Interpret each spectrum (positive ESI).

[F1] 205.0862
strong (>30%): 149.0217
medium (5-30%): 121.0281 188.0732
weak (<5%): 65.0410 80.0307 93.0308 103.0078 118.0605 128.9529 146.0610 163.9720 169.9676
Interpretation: Ion formula probably C12H13O3+. This scan alone may not settle the call. Some main peaks are unassigned, so the spectrum may be mixed. It comes off at 5.5 min.

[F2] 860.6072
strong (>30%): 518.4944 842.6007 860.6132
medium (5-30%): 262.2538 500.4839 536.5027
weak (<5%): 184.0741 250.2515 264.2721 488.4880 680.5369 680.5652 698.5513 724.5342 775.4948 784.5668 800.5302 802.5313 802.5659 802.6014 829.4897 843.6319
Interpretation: Tentatively the lipid Hex2Cer 34:2;O2 (C46H85NO13, [M+H]+). It comes off at 5.4 min.
Fragment ions: 262.2538 C18H32N+ | 500.4839 C34H62NO+ | 518.4944 C34H64NO2+ | 536.5027 C34H66NO3+ | 842.6007 C46H84NO12+ (loss of H2O) | 860.6132 precursor

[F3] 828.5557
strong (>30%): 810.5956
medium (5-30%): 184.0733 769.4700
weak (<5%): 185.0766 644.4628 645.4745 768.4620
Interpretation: Ion formula probably C48H79NO8P+. It comes off at 5.5 min.

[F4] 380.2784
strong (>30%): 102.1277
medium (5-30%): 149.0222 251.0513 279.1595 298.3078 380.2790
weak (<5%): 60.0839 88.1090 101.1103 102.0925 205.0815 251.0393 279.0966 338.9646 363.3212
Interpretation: By mass alone: 102.1277 C6H16N+. Tentative formulas, best first: C22H38NO4+ (score 0.18, explains 37%). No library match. It comes off at 5.4 min.

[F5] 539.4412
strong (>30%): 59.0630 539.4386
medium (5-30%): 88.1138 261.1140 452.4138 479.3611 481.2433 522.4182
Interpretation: Ion formula probably C31H59N2O5+. Another ion of the same compound would help confirm this. It comes off at 5.5 min.

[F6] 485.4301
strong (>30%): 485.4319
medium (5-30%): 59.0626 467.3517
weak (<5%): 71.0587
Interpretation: Ion formula probably C28H57N2O4+. Another ion of the same compound would help confirm this. It comes off at 5.5 min.

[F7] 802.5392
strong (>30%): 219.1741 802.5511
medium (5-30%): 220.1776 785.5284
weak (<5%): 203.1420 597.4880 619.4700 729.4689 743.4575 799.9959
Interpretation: Likely formula C44H78NO8P ([M+Na]+, ion C44H78NNaO8P+). Likely class: Glycerophospholipids. It comes off at 5.6 min.
Fragment ions: 219.1741 C15H23O+ | 785.5284 C44H77NNaO7P+•

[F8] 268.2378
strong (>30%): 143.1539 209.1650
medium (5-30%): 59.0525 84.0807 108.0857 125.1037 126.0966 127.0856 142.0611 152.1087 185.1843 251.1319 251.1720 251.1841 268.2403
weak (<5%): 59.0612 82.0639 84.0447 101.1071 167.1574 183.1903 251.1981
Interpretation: Losses from the precursor: C3H9N to 209.1650. By mass alone: 143.1539 C8H19N2+, 84.0807 C5H10N+. Tentative formulas, best first: C15H30N3O+ (score 0.14, explains 40%). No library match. It comes off at 5.4 min.

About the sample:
Study design: Untargeted lipidomics compares hepatic lipid profiles of wild type and knockout mice fed a high fat diet for 10 weeks. Each sample pooled liver tissue from three mice of the same group.
Run type: pooled QC
Method: QTOF positive mode
Title: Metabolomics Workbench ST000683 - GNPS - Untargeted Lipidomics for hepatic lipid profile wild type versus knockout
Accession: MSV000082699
